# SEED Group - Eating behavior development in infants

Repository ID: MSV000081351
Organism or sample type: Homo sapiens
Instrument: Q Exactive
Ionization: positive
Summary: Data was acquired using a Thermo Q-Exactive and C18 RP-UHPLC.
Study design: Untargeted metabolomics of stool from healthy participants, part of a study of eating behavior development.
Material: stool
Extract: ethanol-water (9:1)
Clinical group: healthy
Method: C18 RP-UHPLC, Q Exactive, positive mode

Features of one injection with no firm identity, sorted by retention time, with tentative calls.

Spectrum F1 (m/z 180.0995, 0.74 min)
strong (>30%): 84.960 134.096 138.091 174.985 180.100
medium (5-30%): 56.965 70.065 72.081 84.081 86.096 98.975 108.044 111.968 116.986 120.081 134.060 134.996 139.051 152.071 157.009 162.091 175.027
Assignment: Composition C8H15NNaO2+; not identified further. This ion alone may not settle the call.

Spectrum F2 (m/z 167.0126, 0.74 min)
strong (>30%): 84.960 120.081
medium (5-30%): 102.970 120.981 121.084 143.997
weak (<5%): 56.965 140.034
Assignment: Likely calcium adduct ion: CaC5H7N2O2+.

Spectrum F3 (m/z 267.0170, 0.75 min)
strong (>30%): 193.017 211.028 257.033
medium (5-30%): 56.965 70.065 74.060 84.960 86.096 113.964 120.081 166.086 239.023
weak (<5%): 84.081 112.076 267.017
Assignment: Likely metal adduct ion.

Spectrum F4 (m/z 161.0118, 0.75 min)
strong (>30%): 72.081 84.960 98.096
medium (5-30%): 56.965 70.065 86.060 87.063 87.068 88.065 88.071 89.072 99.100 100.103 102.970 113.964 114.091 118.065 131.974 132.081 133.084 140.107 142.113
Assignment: Likely calcium adduct ion: CaC4H9O4+. This scan alone may not settle the call.

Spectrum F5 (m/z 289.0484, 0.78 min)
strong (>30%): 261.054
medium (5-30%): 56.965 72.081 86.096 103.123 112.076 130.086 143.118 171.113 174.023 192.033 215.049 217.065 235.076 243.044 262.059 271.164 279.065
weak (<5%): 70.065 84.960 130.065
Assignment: Neutral losses: CO to 261.054. Tentative formulas, best first: C10H13N2O6S+ 0.53. Top candidate: [M+H]+ of C10H12N2O6S. If C10H13N2O6S+: main product ions: 261.054 C9H13N2O5S+, 243.044 C9H11N2O4S+, 217.065 C8H13N2O3S+, 215.049 C8H11N2O3S+, 192.033 C6H10NO4S+, 174.023 C6H8NO3S+, 130.065 C9H8N+, 112.076 C6H10NO+, 72.081 C4H10N+, 70.065 C4H8N+. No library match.

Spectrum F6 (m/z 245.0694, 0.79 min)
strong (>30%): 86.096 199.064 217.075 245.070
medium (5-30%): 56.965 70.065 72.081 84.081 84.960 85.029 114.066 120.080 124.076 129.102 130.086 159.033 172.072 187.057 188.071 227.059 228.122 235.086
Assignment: Likely metal adduct ion. This scan alone may not settle the call.

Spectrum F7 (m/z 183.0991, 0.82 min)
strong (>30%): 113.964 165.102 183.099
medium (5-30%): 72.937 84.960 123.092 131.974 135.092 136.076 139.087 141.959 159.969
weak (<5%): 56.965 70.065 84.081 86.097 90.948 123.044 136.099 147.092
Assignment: Likely inorganic or metal-containing ion. This scan alone may not settle the call.

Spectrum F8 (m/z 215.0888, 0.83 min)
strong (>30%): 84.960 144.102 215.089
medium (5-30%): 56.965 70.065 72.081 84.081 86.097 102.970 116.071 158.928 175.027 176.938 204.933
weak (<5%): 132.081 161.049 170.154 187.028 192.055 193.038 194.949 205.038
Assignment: Likely inorganic or metal-containing ion. This scan alone may not settle the call.

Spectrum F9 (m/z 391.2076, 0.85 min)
strong (>30%): 116.071 [C5H10NO2+] 149.023 [C8H5O3+] 230.139 [C11H20NO4+] 307.164 [C16H23N2O4+ loss of CH8O4] 355.186 [C17H27N2O6+ loss of 2 H2O]
medium (5-30%): 57.070 [C4H9+] 70.065 [C4H8N+] 71.086 [C5H11+] 86.096 [C5H12N+] 130.086 [C6H12NO2+] 164.107 [C10H14NO+] 167.034 [C8H7O4+] 187.144 [C9H19N2O2+] 194.117 [C11H16NO2+] 212.128 [C11H18NO3+] 229.155 [C11H21N2O3+] 299.078 308.167 337.175 [C17H25N2O5+ loss of 3 H2O] 356.190 373.197 [C17H29N2O7+ loss of H2O] 391.205 [precursor]
Assignment: Likely formula C17H30N2O8 ([M+H]+, ion C17H31N2O8+). This scan alone may not settle the call.
Structure candidates for C17H30N2O8 [M+H]+, most likely first: CC(C)CC(NCC(=O)C(O)C(O)C(O)CO)C(=O)N1CCCC1C(=O)O (in silico) 11%; something else 89%

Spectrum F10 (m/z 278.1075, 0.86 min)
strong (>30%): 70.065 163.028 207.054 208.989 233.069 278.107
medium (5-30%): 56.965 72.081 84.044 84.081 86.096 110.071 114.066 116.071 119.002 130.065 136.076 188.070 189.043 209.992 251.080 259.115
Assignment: Low-mass fragments fit 136.076 C8H10NO+, 116.071 C5H10NO2+, 110.071 C5H8N3+, 86.096 C5H12N+, 84.081 C5H10N+, 84.044 C4H6NO+, 72.081 C4H10N+, 70.065 C4H8N+. Often a marker: 86.096 (leucine or isoleucine immonium), 70.065 (proline immonium); isomers are possible. Formula: undetermined. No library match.

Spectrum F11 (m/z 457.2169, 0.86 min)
strong (>30%): 188.071 [C11H10NO2+] 205.097 [C11H13N2O2+]
medium (5-30%): 146.060 [C9H8NO+]
weak (<5%): 189.074
Assignment: Tentative composition C21H33N2O9+. This scan alone may not settle the call.

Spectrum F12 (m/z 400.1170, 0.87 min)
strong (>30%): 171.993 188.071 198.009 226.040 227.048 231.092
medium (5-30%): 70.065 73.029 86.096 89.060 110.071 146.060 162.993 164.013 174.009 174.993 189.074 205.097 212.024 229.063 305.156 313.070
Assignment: Low-mass fragments fit 110.071 C5H8N3+, 89.060 C4H9O2+, 86.096 C5H12N+, 73.029 C3H5O2+, 70.065 C4H8N+. Often a marker: 70.065 (proline immonium); isomers are possible. Tentative formulas, best first: C16H22N3O7S+ 0.41. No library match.

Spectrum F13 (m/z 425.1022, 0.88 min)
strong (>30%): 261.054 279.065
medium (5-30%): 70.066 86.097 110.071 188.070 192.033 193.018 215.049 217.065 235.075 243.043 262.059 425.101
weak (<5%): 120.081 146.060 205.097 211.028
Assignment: Low-mass fragments fit 86.097 C5H12N+, 70.066 C4H8N+. Tentative formulas, best first: C18H21N2O8S+ 0.28. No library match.

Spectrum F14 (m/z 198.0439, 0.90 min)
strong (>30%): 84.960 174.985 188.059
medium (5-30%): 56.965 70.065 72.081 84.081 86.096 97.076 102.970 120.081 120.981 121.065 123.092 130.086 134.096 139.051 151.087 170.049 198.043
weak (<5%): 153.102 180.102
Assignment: Likely calcium adduct ion: CaC7H12NO3+.

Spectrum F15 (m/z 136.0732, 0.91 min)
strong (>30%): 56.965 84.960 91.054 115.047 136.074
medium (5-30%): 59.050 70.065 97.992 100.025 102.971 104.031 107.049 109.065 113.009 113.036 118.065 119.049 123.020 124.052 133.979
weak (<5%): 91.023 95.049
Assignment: Composition C6H11NNaO+; not identified further. This ion alone may not settle the call. Much of the strong signal is not assigned to this ion.

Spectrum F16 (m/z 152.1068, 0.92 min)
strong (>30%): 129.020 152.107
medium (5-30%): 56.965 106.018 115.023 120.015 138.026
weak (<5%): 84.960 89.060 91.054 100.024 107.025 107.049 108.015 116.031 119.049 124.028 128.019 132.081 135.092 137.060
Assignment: Composition C9H14NO+; not identified further. This scan alone may not settle the call.

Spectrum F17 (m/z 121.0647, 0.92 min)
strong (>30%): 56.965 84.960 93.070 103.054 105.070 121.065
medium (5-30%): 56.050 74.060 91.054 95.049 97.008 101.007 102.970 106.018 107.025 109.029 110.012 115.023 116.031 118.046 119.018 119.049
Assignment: Composition C8H9O+; not identified further.

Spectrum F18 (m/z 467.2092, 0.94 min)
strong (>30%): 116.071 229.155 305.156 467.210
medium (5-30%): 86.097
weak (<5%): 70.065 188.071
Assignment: Neutral losses: C6H10O5 to 305.156. Low-mass fragments fit 116.071 C5H10NO2+, 86.097 C5H12N+, 70.065 C4H8N+. Often a marker: 86.097 (leucine or isoleucine immonium); isomers are possible. Formula: undetermined. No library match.

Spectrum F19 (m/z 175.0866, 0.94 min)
strong (>30%): 84.960 118.065 [C8H8N+ loss of C2H3NO] 130.065 [C9H8N+ loss of CH3NO] 157.076 [C10H9N2+ loss of H2O] 158.060 [C10H8NO+ loss of NH3]
medium (5-30%): 56.965 86.096 102.970 130.112 147.033 148.112 158.080 165.043 175.087 [precursor]
weak (<5%): 70.065 [C4H8N+] 104.053 120.981
Assignment: [M+H]+ of C10H10N2O; best candidate, uncertain: 2-amino-1-(1H-indol-3-yl)ethanone, NCC(=O)c1c[nH]c2ccccc12. This scan alone may not settle the call.
Structure candidates for C10H10N2O [M+H]+, most likely first: 2-amino-1-(1H-indol-3-yl)ethanone, NCC(=O)c1c[nH]c2ccccc12 61%; something else 39%

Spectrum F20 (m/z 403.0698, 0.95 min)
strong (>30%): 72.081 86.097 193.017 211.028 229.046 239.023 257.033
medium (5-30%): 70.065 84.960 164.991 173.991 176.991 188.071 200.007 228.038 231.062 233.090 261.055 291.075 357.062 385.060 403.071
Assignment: Neutral losses: H2O to 385.060. Low-mass fragments fit 86.097 C5H12N+, 72.081 C4H10N+, 70.065 C4H8N+. Often a marker: 86.097 (leucine or isoleucine immonium); isomers are possible. Tentative formulas, best first: C19H16ClN2O6+ 0.09. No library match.

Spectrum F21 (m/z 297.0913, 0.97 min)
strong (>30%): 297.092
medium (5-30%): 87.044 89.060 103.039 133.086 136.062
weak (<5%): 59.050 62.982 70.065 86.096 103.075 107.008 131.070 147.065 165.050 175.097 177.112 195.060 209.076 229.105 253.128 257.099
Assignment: Low-mass fragments fit 103.039 C4H7O3+, 89.060 C4H9O2+, 87.044 C4H7O2+, 86.096 C5H12N+, 70.065 C4H8N+, 59.050 C3H7O+. Often a marker: 89.060 (polyethylene glycol unit); isomers are possible. Formula: undetermined. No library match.

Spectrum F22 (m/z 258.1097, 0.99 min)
strong (>30%): 234.952 258.110 [precursor]
medium (5-30%): 58.066 [C3H8N+] 70.065 [C4H8N+] 72.081 [C4H10N+] 84.081 [C5H10N+] 84.960 86.097 [C5H12N+] 89.060 100.076 [C5H10NO+] 101.060 [C5H9O2+] 110.058 [C4H9NNaO+] 128.082 158.118 248.940
weak (<5%): 84.044 [C4H6NO+] 90.063 118.086 [C5H12NO2+] 175.119 196.110 [C12H15NNa+ loss of CH2O3] 230.930 240.153
Assignment: Tentative composition C13H17NNaO3+. This ion alone may not settle the call.
